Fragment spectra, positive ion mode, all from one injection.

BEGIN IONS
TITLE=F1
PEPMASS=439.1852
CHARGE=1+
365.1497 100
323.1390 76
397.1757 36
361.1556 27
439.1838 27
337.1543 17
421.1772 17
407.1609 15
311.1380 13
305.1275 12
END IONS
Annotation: C24H27N2O6+; most likely C24H26N2O6 as [M+H]+. No structure assigned. Estimated probability 0.85. Elutes at 508 s.
Fragment ions: m/z 439.1838 C24H27N2O6+ (precursor) | m/z 421.1772 C24H25N2O5+ (H2O lost) | m/z 407.1609 C23H23N2O5+ (CH4O lost) | m/z 397.1757 C22H25N2O5+ (C2H2O lost) | m/z 365.1497 C21H21N2O4+ (C3H6O2 lost) | m/z 361.1556 C22H21N2O3+ (C2H6O3 lost) | m/z 337.1543 C20H21N2O3+ | m/z 323.1390 C19H19N2O3+

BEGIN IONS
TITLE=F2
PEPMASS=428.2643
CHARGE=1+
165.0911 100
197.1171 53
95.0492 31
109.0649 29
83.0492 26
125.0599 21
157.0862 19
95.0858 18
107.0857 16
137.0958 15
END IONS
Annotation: C22H38NO7+; most likely C22H37NO7 as [M+H]+. No structure assigned. Estimated probability 0.87. Elutes at 509 s.
Fragment ions: m/z 197.1171 C11H17O3+ | m/z 165.0911 C10H13O2+ | m/z 157.0862 C8H13O3+ | m/z 137.0958 C9H13O+ | m/z 125.0599 C7H9O2+ | m/z 109.0649 C7H9O+ | m/z 107.0857 C8H11+ | m/z 95.0858 C7H11+ | m/z 95.0492 C6H7O+ | m/z 83.0492 C5H7O+

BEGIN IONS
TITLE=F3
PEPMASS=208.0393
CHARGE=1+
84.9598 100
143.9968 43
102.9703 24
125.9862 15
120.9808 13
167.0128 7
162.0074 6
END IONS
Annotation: Likely calcium adduct ion: CaC7H10N3O2+. Estimated probability 0.80. Elutes at 516 s.

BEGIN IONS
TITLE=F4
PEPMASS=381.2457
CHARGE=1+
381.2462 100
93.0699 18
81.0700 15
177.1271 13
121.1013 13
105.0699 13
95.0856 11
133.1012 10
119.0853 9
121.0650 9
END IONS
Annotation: Formula candidates: C22H37O3S+ 0.52. Assuming C22H37O3S+: fragment formulas: 177.1271 C12H17O+, 133.1012 C10H13+, 121.1013 C9H13+, 121.0650 C8H9O+, 119.0853 C9H11+, 105.0699 C8H9+, 95.0856 C7H11+, 93.0699 C7H9+, 81.0700 C6H9+. Elutes at 519 s.

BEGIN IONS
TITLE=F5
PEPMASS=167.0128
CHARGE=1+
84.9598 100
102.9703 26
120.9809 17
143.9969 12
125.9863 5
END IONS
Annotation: Likely inorganic or metal-containing ion. Estimated probability 0.80. Elutes at 522 s.

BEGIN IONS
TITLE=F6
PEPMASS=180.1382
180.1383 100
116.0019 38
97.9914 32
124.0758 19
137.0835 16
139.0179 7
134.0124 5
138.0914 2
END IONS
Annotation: Composition C11H18NO+; not identified further. Elutes at 522 s.

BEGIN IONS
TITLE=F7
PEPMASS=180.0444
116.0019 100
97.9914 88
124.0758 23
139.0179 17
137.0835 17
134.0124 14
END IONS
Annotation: Likely calcium adduct ion: CaC6H10N3O+. Estimated probability 0.90. Elutes at 524 s.

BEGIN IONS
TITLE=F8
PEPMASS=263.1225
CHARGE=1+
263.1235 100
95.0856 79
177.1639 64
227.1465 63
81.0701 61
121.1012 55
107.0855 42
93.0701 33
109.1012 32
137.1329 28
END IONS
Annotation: Ion formula probably C13H24ClOS+. Estimated probability 0.53. Elutes at 529 s.
Fragment ions: m/z 263.1235 C13H24ClOS+ (precursor) | m/z 227.1465 C13H23OS+ (HCl lost) | m/z 177.1639 C13H21+ (H3ClOS lost) | m/z 137.1329 C10H17+ | m/z 121.1012 C9H13+ | m/z 109.1012 C8H13+ | m/z 107.0855 C8H11+ | m/z 95.0856 C7H11+ | m/z 93.0701 C7H9+ | m/z 81.0701 C6H9+

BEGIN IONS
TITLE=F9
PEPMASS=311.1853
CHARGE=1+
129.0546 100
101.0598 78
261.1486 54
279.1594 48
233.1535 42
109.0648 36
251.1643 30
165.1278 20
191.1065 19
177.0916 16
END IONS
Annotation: C17H27O5+; most likely C17H26O5 as [M+H]+. No structure assigned. Estimated probability 0.80. Elutes at 534 s.
Fragment ions: m/z 279.1594 C16H23O4+ (CH4O lost) | m/z 261.1486 C16H21O3+ (CH6O2 lost) | m/z 251.1643 C15H23O3+ (C2H4O2 lost) | m/z 233.1535 C15H21O2+ (C2H6O3 lost) | m/z 191.1065 C12H15O2+ | m/z 177.0916 C11H13O2+ | m/z 165.1278 C11H17O+ | m/z 129.0546 C6H9O3+ | m/z 109.0648 C7H9O+ | m/z 101.0598 C5H9O2+

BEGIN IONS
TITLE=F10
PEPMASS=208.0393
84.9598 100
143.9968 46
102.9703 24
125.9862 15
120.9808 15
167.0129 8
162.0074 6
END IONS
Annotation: Likely calcium adduct ion: CaC7H10N3O2+. Estimated probability 0.80. Elutes at 545 s.

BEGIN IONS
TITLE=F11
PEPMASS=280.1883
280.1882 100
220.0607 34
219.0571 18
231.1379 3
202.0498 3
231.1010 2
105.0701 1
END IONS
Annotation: Composition C14H27NNaO3+; not identified further. This ion alone may not settle the call. Elutes at 547 s.

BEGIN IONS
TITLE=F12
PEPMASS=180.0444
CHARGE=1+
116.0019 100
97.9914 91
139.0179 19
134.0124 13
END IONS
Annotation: Likely calcium adduct ion: CaC6H10N3O+. Estimated probability 0.90. Elutes at 547 s.

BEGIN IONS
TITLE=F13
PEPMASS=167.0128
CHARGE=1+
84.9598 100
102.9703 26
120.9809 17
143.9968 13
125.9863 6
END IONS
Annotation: Likely inorganic or metal-containing ion. Estimated probability 0.80. Elutes at 554 s.

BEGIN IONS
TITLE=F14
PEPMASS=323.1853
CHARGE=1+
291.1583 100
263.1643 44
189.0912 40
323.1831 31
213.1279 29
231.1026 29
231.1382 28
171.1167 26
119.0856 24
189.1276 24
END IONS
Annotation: Composition C18H27O5+; not identified further. A better scan would help confirm this. Estimated probability 0.96. Elutes at 565 s.
Fragment ions: m/z 323.1831 C18H27O5+ (precursor) | m/z 263.1643 C16H23O3+ (C2H4O2 lost) | m/z 231.1382 C15H19O2+ (C3H8O3 lost) | m/z 213.1279 C15H17O+ | m/z 189.1276 C13H17O+ | m/z 189.0912 C12H13O2+ | m/z 171.1167 C13H15+ | m/z 119.0856 C9H11+

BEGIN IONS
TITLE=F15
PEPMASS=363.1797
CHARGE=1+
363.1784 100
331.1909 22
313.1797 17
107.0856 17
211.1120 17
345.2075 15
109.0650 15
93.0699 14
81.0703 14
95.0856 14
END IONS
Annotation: Composition C20H27O6+; not identified further. Estimated probability 0.99. Elutes at 565 s.
Fragment ions: m/z 363.1784 C20H27O6+ (precursor) | m/z 211.1120 C15H15O+ | m/z 109.0650 C7H9O+ | m/z 107.0856 C8H11+ | m/z 95.0856 C7H11+ | m/z 93.0699 C7H9+ | m/z 81.0703 C6H9+

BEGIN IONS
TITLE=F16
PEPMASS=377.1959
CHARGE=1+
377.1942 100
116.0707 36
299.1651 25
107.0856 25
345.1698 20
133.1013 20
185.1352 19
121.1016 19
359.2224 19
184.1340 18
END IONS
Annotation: Ion formula probably C21H29O6+. Estimated probability 0.84. Elutes at 568 s.
Fragment ions: m/z 377.1942 C21H29O6+ (precursor) | m/z 345.1698 C20H25O5+ (CH4O lost) | m/z 299.1651 C19H23O3+ (C2H6O3 lost) | m/z 133.1013 C10H13+ | m/z 121.1016 C9H13+ | m/z 107.0856 C8H11+

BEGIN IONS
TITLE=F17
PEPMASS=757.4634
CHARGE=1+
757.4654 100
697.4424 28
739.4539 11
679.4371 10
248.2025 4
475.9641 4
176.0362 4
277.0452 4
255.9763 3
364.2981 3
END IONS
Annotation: Ion formula probably C42H65N2O10+. Estimated probability 0.87. Elutes at 569 s.
Fragment ions: m/z 757.4654 C42H65N2O10+ (precursor) | m/z 739.4539 C42H63N2O9+ (H2O lost) | m/z 697.4424 C40H61N2O8+ (C2H4O2 lost) | m/z 364.2981 C23H40O3+• | m/z 277.0452 C12H9N2O6+
Possible structures for C42H64N2O10 [M+H]+ (probability): CNCCNCC1(O)C2OC(=O)C=C2C2C(CC3(O)C2(C)CCC2C3(O)CC3CC(C(C)C4CCCC4)CCC4C(O)CCC2(C=O)C34OC(C)=O)C1O (in silico), p=0.05 | CNCCNCC1(O)C2OC(=O)C=C2C2C(CC3(OC(C)=O)C2(C)CCC2C3(O)CC3CC(C(C)C4CCCC4)CCC4C(O)CCC2(C=O)C34O)C1O (in silico), p=0.03 | CNCCNCC1(O)C2OC(=O)C=C2C2C(CC3(O)C2(C)CCC2C3(O)CC3CC(C(C)C4CCCC4)CCC4C(OC(C)=O)CCC2(C=O)C34O)C1O (in silico), p=0.03 | not listed, p=0.89

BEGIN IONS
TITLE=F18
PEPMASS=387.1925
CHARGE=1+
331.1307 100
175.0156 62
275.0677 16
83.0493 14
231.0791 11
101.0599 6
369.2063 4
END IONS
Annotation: Ion formula probably C21H27N2O5+. Elutes at 575 s.

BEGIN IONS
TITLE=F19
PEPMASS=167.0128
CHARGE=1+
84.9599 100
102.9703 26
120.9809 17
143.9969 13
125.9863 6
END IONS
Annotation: Likely inorganic or metal-containing ion. Estimated probability 0.80. Elutes at 577 s.

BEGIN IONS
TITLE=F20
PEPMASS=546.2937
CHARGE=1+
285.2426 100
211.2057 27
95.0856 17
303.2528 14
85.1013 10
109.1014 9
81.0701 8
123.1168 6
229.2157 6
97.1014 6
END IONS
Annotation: Tentatively the lipid SQMG 14:0 (C23H44O11S, [M+NH4]+). Estimated probability 0.67. Elutes at 579 s.
Fragment ions: m/z 303.2528 C17H35O4+ | m/z 285.2426 C17H33O3+ | m/z 229.2157 C14H29O2+ | m/z 211.2057 C14H27O+ | m/z 123.1168 C9H15+ | m/z 109.1014 C8H13+ | m/z 97.1014 C7H13+ | m/z 95.0856 C7H11+ | m/z 85.1013 C6H13+ | m/z 81.0701 C6H9+

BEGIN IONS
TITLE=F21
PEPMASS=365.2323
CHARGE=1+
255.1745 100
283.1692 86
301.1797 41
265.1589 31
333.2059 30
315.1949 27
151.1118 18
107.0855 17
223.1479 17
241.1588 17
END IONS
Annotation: C21H33O5+; most likely C21H32O5 as [M+H]+. No structure assigned. Estimated probability 0.88. Elutes at 588 s.
Fragment ions: m/z 333.2059 C20H29O4+ (CH4O lost) | m/z 315.1949 C20H27O3+ (CH6O2 lost) | m/z 301.1797 C19H25O3+ (C2H8O2 lost) | m/z 283.1692 C19H23O2+ (C2H10O3 lost) | m/z 265.1589 C19H21O+ | m/z 255.1745 C18H23O+ | m/z 151.1118 C10H15O+ | m/z 107.0855 C8H11+

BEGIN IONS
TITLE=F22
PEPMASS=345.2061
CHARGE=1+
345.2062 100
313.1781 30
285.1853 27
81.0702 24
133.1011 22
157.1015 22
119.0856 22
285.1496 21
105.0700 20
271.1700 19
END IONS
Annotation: Composition C21H29O4+; not identified further. Estimated probability 1.00. Elutes at 593 s.
Fragment ions: m/z 345.2062 C21H29O4+ (precursor) | m/z 285.1853 C19H25O2+ (C2H4O2 lost) | m/z 285.1496 C18H21O3+ (C3H8O lost) | m/z 271.1700 C18H23O2+ (C3H6O2 lost) | m/z 157.1015 C12H13+ | m/z 133.1011 C10H13+ | m/z 119.0856 C9H11+ | m/z 105.0700 C8H9+ | m/z 81.0702 C6H9+

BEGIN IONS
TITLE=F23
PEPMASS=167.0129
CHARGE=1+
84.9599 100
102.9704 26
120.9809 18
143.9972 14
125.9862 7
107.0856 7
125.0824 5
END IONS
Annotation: Likely inorganic or metal-containing ion. Estimated probability 0.80. Elutes at 602 s.

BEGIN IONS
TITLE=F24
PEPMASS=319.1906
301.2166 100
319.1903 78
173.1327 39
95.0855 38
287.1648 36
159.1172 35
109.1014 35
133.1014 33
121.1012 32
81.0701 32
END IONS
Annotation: Composition C19H27O4+; not identified further. Estimated probability 1.00. Elutes at 604 s.
Fragment ions: m/z 319.1903 C19H27O4+ (precursor) | m/z 287.1648 C18H23O3+ (CH4O lost) | m/z 173.1327 C13H17+ | m/z 159.1172 C12H15+ | m/z 133.1014 C10H13+ | m/z 121.1012 C9H13+ | m/z 109.1014 C8H13+ | m/z 95.0855 C7H11+ | m/z 81.0701 C6H9+

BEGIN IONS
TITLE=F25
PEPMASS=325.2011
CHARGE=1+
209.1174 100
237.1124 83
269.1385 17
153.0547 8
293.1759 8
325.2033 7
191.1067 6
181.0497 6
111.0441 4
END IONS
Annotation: C18H29O5+; most likely C18H28O5 as [M+H]+. No structure assigned. Estimated probability 0.84. Elutes at 606 s.
Fragment ions: m/z 325.2033 C18H29O5+ (precursor) | m/z 293.1759 C17H25O4+ (CH4O lost) | m/z 269.1385 C14H21O5+ (C4H8 lost) | m/z 237.1124 C13H17O4+ (C5H12O lost) | m/z 209.1174 C12H17O3+ | m/z 191.1067 C12H15O2+ | m/z 181.0497 C9H9O4+ | m/z 153.0547 C8H9O3+ | m/z 111.0441 C6H7O2+

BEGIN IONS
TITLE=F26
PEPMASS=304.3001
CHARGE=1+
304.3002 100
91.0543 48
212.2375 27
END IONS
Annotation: [M]+ of C21H38N: Benzododecinium, CCCCCCCCCCCC[N+](C)(C)Cc1ccccc1, or an isomer much like it. Likely class: Benzene and substituted derivatives. Estimated probability 0.97. Elutes at 610 s.
Fragment ions: m/z 304.3002 C21H38N+ (precursor) | m/z 212.2375 C14H30N+ (C7H8 lost) | m/z 91.0543 C7H7+
Possible structures for C21H38N [M]+ (probability): Benzododecinium, CCCCCCCCCCCC[N+](C)(C)Cc1ccccc1, p=0.97 | not listed, p=0.03

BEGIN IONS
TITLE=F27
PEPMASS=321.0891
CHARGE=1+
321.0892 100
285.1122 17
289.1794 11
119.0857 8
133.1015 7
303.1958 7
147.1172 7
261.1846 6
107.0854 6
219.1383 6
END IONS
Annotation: Mass differences fit HCl to 285.1122. Low-mass fragments fit 147.1172 C11H15+, 133.1015 C10H13+, 119.0857 C9H11+, 107.0854 C8H11+. Elutes at 612 s.

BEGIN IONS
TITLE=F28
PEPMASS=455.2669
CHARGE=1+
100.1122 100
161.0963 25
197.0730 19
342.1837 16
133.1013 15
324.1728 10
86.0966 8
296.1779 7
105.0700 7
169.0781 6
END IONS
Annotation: Low-mass fragments fit 133.1013 C10H13+, 105.0700 C8H9+, 100.1122 C6H14N+, 86.0966 C5H12N+. Elutes at 613 s.

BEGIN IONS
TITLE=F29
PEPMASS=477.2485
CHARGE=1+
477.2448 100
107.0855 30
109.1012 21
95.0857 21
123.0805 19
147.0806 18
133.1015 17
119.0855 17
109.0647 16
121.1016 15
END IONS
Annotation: Formula candidates: C26H37O8+ 0.81. The first would be C26H36O8 as [M+H]+. Assuming C26H37O8+: main product ions: 147.0806 C10H11O+, 133.1015 C10H13+, 123.0805 C8H11O+, 121.1016 C9H13+, 119.0855 C9H11+, 109.1012 C8H13+, 109.0647 C7H9O+, 107.0855 C8H11+, 95.0857 C7H11+. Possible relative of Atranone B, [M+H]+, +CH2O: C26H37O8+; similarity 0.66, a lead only. Elutes at 615 s.

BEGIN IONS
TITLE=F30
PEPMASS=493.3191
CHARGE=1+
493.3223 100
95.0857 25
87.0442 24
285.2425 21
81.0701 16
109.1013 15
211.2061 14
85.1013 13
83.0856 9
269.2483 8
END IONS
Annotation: Low-mass fragments fit 109.1013 C8H13+, 95.0857 C7H11+, 87.0442 C4H7O2+, 85.1013 C6H13+, 83.0856 C6H11+, 81.0701 C6H9+. Formula candidates: C25H49O7S+ 0.13. Elutes at 618 s.

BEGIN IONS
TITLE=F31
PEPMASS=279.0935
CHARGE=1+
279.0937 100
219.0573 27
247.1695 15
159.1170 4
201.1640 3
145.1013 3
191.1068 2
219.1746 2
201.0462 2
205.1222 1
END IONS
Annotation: Composition C18H16OP+; not identified further. Elutes at 621 s.

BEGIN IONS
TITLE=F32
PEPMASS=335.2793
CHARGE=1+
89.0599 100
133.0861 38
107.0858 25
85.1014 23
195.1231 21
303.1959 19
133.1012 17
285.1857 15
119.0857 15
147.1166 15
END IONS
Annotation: Ion formula probably C18H39O5+. Estimated probability 0.57. Elutes at 623 s.
Fragment ions: m/z 195.1231 C8H19O5+ | m/z 147.1166 C11H15+ | m/z 133.1012 C10H13+ | m/z 119.0857 C9H11+ | m/z 107.0858 C8H11+ | m/z 85.1014 C6H13+

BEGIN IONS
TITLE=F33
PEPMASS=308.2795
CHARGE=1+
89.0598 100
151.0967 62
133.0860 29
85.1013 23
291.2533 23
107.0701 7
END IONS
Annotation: Tentatively 2-[2-(2-decoxyethoxy)ethoxy]ethanol, CCCCCCCCCCOCCOCCOCCO or a related isomer (C16H34O4, [M+NH4]+). Likely class: Organooxygen compounds. Estimated probability 0.56. Elutes at 624 s.
Fragment ions: m/z 291.2533 C16H35O4+ (NH3 lost) | m/z 151.0967 C6H15O4+ | m/z 107.0701 C4H11O3+ | m/z 85.1013 C6H13+
Possible structures for C16H34O4 [M+NH4]+ (probability): 2-[2-(2-decoxyethoxy)ethoxy]ethanol, CCCCCCCCCCOCCOCCOCCO, p=0.56 | 2-[2-[2-(8-methylnonoxy)ethoxy]ethoxy]ethanol, CC(C)CCCCCCCOCCOCCOCCO, p=0.11 | not listed, p=0.33

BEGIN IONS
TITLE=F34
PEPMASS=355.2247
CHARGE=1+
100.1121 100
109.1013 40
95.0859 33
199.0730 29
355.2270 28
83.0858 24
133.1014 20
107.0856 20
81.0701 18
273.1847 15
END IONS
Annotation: Ion formula probably C21H32NaO3+. Estimated probability 0.66. Elutes at 624 s.
Fragment ions: m/z 355.2270 C21H32NaO3+ (precursor) | m/z 273.1847 C18H25O2+ (C3H7NaO lost) | m/z 199.0730 C11H12NaO2+ | m/z 133.1014 C10H13+ | m/z 109.1013 C8H13+ | m/z 107.0856 C8H11+ | m/z 95.0859 C7H11+ | m/z 83.0858 C6H11+ | m/z 81.0701 C6H9+
Possible structures for C21H32O3 [M+Na]+ (probability): oxymetholone, CC12CC(=CO)C(=O)CC1CCC1C2CCC2(C)C1CCC2(C)O, p=0.13 | not listed, p=0.87

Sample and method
Source given for the study: environmental samples
Instrument: Q Exactive
Method: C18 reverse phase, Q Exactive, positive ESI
Extract: solid phase extraction (PPL), methanol
Material: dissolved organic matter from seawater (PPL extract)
Data set: Lab ETNP 2017 and 2018
